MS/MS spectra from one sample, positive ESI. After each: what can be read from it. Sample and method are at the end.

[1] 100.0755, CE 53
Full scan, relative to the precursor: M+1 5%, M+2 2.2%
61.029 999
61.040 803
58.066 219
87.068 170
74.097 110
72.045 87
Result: Tentative composition C5H10NO+. This scan alone may not settle the call. Some main peaks are unassigned, so the spectrum may be mixed. It comes off at 19.1 min.

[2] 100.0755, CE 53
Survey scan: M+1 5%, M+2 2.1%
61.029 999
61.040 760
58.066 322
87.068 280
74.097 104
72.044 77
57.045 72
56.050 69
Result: Composition C5H10NO+; not identified further. Some main peaks are unassigned, so the spectrum may be mixed. It comes off at 19.2 min.

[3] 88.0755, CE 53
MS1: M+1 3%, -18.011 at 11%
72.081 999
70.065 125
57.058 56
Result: Likely formula C4H9NO ([M+H]+, ion C4H10NO+). It comes off at 19.4 min.

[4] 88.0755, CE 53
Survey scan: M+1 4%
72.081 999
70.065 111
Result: Likely formula C4H9NO ([M+H]+, ion C4H10NO+). It comes off at 19.5 min.

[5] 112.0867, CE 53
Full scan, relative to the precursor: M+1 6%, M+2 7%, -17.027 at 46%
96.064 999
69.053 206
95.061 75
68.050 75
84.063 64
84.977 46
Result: Composition C5H10N3+; not identified further. Some main peaks are unassigned, so the spectrum may be mixed. It comes off at 19.5 min.

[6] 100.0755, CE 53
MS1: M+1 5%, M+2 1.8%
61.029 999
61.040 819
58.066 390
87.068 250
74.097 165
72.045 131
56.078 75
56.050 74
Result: Composition C5H10NO+; not identified further. Some main peaks are unassigned, so the spectrum may be mixed. It comes off at 19.5 min.

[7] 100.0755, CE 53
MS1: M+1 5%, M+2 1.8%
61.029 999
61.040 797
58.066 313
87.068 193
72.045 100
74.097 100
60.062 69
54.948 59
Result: Composition C5H10NO+; not identified further. This scan alone may not settle the call. Some main peaks are unassigned, so the spectrum may be mixed. It comes off at 19.6 min.

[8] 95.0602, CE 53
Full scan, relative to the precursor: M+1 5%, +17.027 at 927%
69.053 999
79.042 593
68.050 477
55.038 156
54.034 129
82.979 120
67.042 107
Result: Composition C5H7N2+; not identified further. It comes off at 19.7 min.
Candidates, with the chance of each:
pyridin-1-ium-1-amine, N[n+]1ccccc1 as [M]+: 0.30
4-aminopyridine, N=c1cc[nH]cc1 as [M+H]+: 0.10
3H-pyridin-1-ium-5-amine, NC1=CCC=[N+]=C1 as [M]+: 0.03
something else: 0.57
Peak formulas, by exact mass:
79.042: C5H5N+•
68.050: C4H6N+ (HCN lost)
54.034: C3H4N+ (C2H3N lost)

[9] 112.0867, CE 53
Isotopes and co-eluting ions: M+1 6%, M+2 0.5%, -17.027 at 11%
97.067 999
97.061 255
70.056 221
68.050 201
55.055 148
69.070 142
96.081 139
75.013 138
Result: Likely formula C5H9N3 ([M+H]+, ion C5H10N3+). Some main peaks are unassigned, so the spectrum may be mixed. It comes off at 19.8 min.

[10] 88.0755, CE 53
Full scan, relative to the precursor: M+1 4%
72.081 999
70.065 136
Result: Likely formula C4H9NO ([M+H]+, ion C4H10NO+). It comes off at 19.8 min.

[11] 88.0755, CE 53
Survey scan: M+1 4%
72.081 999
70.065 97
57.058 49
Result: Composition C4H10NO+; not identified further. It comes off at 19.9 min.

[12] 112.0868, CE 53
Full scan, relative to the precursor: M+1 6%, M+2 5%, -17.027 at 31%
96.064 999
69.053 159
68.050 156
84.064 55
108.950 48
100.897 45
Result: Composition C5H10N3+; not identified further. Some main peaks are unassigned, so the spectrum may be mixed. It comes off at 19.9 min.

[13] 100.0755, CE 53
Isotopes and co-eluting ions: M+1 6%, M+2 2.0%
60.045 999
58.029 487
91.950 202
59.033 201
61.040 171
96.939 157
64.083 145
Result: Composition C5H10NO+; not identified further. This scan alone may not settle the call. It comes off at 19.9 min.
Peak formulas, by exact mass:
60.045: C2H6NO+ (C3H4 lost)
58.029: C2H4NO+ (C3H6 lost)

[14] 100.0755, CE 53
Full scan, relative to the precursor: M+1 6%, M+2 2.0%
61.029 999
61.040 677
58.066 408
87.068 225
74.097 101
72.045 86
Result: Composition C5H10NO+; not identified further. Some main peaks are unassigned, so the spectrum may be mixed. It comes off at 19.9 min.

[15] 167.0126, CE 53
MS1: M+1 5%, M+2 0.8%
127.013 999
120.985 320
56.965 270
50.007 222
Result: Probably not a sample metabolite as such: calcium adduct ion, CaC5H7N2O2+. This scan alone may not settle the call. It comes off at 20.0 min.

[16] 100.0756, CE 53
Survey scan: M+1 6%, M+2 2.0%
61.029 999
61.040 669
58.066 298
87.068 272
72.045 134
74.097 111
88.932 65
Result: Composition C5H10NO+; not identified further. Some main peaks are unassigned, so the spectrum may be mixed. It comes off at 20.0 min.

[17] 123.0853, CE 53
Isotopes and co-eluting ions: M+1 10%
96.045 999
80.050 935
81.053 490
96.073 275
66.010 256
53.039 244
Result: No formula scored well. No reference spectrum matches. It comes off at 20.2 min.

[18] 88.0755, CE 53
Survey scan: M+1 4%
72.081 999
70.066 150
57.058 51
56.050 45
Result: Likely formula C4H9NO ([M+H]+, ion C4H10NO+). It comes off at 20.2 min.

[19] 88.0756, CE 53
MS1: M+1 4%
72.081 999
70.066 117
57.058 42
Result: Likely formula C4H9NO ([M+H]+, ion C4H10NO+). It comes off at 20.3 min.

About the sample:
Sample origin: Rattus norvegicus
Instrument: Thermo Q Exactive Orbitrap
Sample: time: 3 weeks treatment; treatment: vehicle (saline); material: serum; health: control (group housed); chromatography: HILIC; SeQuant ZIC-HILIC (150 x 2.1mm,5um); group: Control
Project: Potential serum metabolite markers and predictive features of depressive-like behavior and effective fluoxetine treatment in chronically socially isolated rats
